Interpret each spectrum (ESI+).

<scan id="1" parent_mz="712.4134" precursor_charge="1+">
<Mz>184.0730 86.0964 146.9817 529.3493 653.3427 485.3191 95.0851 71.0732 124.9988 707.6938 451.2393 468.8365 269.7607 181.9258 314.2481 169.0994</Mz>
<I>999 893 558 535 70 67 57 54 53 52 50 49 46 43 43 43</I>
<annotation>"" "C5H12N+" "C2H5NaO4P+" "" "C32H55NaO10P+ loss of C3H9N" "" "C7H11+" "" "" "" "" "" "" "" "C21H32NO+" ""</annotation>
</scan>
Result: Best ion formula, uncertain: C35H64NNaO10P+. Likely class: Glycerophospholipids. Elutes at 6.8 min.

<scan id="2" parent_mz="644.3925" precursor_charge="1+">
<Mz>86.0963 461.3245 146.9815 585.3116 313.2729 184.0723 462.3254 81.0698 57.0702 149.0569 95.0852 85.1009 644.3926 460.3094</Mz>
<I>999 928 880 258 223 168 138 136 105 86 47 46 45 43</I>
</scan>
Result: By mass alone: 86.0963 C5H12N+, 81.0698 C6H9+, 57.0702 C4H9+. Elutes at 6.7 min.

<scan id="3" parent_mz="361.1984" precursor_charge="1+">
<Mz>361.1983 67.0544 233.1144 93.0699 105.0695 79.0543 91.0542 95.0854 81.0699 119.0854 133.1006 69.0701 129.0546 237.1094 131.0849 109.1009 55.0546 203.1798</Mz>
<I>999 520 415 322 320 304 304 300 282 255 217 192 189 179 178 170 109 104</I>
<annotation>"C19H30NaO5+ precursor" "C5H7+" "C12H18NaO3+" "C7H9+" "C8H9+" "C6H7+" "C7H7+" "C7H11+" "C6H9+" "C9H11+" "C10H13+" "C5H9+" "C6H9O3+" "C11H18NaO4+" "C10H11+" "C8H13+" "C4H7+" "C15H23+"</annotation>
</scan>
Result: Best ion formula, uncertain: C19H30NaO5+. Elutes at 5.9 min.

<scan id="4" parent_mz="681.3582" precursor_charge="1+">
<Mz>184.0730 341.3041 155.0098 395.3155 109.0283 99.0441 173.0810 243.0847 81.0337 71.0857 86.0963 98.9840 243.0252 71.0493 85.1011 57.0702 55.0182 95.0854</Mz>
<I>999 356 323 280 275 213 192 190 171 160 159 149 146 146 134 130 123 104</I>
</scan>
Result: By mass alone: 109.0283 C6H5O2+, 99.0441 C5H7O2+, 95.0854 C7H11+, 86.0963 C5H12N+, 85.1011 C6H13+, 81.0337 C5H5O+, 71.0857 C5H11+, 71.0493 C4H7O+, 57.0702 C4H9+, 55.0182 C3H3O+. Elutes at 7.0 min.

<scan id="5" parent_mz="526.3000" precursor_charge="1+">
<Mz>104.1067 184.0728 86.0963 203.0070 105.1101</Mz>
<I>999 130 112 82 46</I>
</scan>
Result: By mass alone: 104.1067 C5H14NO+, 86.0963 C5H12N+. Commonly read as 104.1067 (choline), though other structures fit. Elutes at 6.2 min.

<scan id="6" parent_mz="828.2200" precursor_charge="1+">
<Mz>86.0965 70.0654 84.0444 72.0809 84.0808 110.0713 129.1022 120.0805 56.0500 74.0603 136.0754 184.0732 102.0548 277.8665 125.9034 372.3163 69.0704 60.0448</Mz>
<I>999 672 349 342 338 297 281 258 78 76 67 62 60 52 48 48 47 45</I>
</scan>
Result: By mass alone: 136.0754 C8H10NO+, 129.1022 C6H13N2O+, 120.0805 C8H10N+, 110.0713 C5H8N3+, 102.0548 C4H8NO2+, 86.0965 C5H12N+, 84.0808 C5H10N+, 84.0444 C4H6NO+, 74.0603 C3H8NO+, 72.0809 C4H10N+, 70.0654 C4H8N+, 56.0500 C3H6N+. Commonly read as 120.0805 (phenylalanine immonium), 110.0713 (histidine immonium), 84.0808 (lysine or pipecolate immonium), though other structures fit. Elutes at 5.4 min.

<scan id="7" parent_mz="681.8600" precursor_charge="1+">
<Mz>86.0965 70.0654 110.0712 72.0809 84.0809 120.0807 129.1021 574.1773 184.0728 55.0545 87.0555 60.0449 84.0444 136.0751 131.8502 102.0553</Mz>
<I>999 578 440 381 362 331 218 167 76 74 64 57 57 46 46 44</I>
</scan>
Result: By mass alone: 129.1021 C6H13N2O+, 120.0807 C8H10N+, 110.0712 C5H8N3+, 87.0555 C3H7N2O+, 86.0965 C5H12N+, 84.0809 C5H10N+, 84.0444 C4H6NO+, 72.0809 C4H10N+, 70.0654 C4H8N+, 60.0449 C2H6NO+, 55.0545 C4H7+. Commonly read as 120.0807 (phenylalanine immonium), 110.0712 (histidine immonium), 84.0809 (lysine or pipecolate immonium), though other structures fit. Elutes at 5.4 min.

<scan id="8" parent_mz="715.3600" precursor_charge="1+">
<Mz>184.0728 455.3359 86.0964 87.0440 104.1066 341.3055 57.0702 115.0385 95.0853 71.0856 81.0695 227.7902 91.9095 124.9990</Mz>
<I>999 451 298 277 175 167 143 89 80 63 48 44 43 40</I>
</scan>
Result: By mass alone: 115.0385 C5H7O3+, 104.1066 C5H14NO+, 95.0853 C7H11+, 87.0440 C4H7O2+, 86.0964 C5H12N+, 71.0856 C5H11+, 57.0702 C4H9+. Commonly read as 104.1066 (choline), though other structures fit. Elutes at 6.9 min.

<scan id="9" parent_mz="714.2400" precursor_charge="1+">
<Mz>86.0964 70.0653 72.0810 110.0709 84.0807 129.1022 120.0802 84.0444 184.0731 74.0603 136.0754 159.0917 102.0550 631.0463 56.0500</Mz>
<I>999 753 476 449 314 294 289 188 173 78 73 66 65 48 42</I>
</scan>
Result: By mass alone: 159.0917 C10H11N2+, 136.0754 C8H10NO+, 129.1022 C6H13N2O+, 120.0802 C8H10N+, 110.0709 C5H8N3+, 102.0550 C4H8NO2+, 86.0964 C5H12N+, 84.0807 C5H10N+, 84.0444 C4H6NO+, 74.0603 C3H8NO+, 72.0810 C4H10N+, 70.0653 C4H8N+. Commonly read as 120.0802 (phenylalanine immonium), 110.0709 (histidine immonium), 84.0807 (lysine or pipecolate immonium), though other structures fit. Elutes at 5.6 min.

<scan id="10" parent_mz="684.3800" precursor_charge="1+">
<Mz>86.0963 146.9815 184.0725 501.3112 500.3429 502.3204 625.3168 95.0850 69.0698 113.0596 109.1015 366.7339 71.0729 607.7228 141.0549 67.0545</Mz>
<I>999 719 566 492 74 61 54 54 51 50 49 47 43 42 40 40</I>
<annotation>"C5H12N+" "C2H5NaO4P+" "" "" "" "" "" "C7H11+" "C5H9+" "C6H9O2+" "C8H13+" "" "" "" "C7H9O3+" "C5H7+"</annotation>
</scan>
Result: Best ion formula, uncertain: C33H60NNaO10P+. Elutes at 7.1 min.

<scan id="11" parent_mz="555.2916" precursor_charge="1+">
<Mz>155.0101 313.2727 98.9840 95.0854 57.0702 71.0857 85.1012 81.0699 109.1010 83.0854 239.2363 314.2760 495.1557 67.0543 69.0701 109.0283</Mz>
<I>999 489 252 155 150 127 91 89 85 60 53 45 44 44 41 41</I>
<annotation>"C3H8O5P+" "C19H37O3+" "H4O4P+" "C7H11+" "C4H9+" "C5H11+" "C6H13+" "C6H9+" "C8H13+" "C6H11+" "C16H31O+" "" "" "C5H7+" "C5H9+" "C6H5O2+"</annotation>
</scan>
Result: Likely the lipid LPI 16:0 (C25H49O12P, [M+H-H2O]+). Elutes at 6.0 min.

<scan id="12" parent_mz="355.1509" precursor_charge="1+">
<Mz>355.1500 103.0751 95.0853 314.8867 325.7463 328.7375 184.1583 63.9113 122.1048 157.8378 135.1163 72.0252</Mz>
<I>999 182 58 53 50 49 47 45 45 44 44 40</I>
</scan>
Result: Best ion formula, uncertain: C19H24NaO5+. Another ion of the same compound would help confirm this. Elutes at 5.8 min.

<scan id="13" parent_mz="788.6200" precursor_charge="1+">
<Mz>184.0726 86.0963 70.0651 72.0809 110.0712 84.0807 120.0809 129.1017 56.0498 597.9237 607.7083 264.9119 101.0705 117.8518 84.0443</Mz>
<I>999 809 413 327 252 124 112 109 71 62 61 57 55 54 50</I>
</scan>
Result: By mass alone: 120.0809 C8H10N+, 110.0712 C5H8N3+, 101.0705 C4H9N2O+, 86.0963 C5H12N+, 84.0807 C5H10N+, 72.0809 C4H10N+, 70.0651 C4H8N+, 56.0498 C3H6N+. Commonly read as 110.0712 (histidine immonium), 70.0651 (proline immonium), though other structures fit. Elutes at 5.9 min.

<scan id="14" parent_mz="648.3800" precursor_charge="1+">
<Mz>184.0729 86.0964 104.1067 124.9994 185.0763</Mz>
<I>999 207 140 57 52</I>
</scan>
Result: By mass alone: 104.1067 C5H14NO+, 86.0964 C5H12N+. Elutes at 6.1 min.

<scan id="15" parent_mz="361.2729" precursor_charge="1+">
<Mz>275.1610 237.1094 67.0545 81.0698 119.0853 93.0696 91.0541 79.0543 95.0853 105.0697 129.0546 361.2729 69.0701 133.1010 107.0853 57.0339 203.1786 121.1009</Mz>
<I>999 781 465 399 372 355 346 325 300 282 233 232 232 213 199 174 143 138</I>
<annotation>"" "" "C5H7+" "C6H9+" "C9H11+" "C7H9+" "C7H7+" "C6H7+" "C7H11+" "C8H9+" "C6H9O3+" "C23H37O3+ precursor" "C5H9+" "C10H13+" "C8H11+" "C3H5O+" "C15H23+" "C9H13+"</annotation>
</scan>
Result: Ion formula C23H37O3+; adduct and structure open. Elutes at 5.8 min.

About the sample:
Organism: Mus musculus
Mass spectrometer: Q Exactive
Preparation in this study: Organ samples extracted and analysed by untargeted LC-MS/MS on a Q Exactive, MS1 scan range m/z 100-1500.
Material: thymus
Sex: female
Study: ABX 3D Mouse Plates 22-28
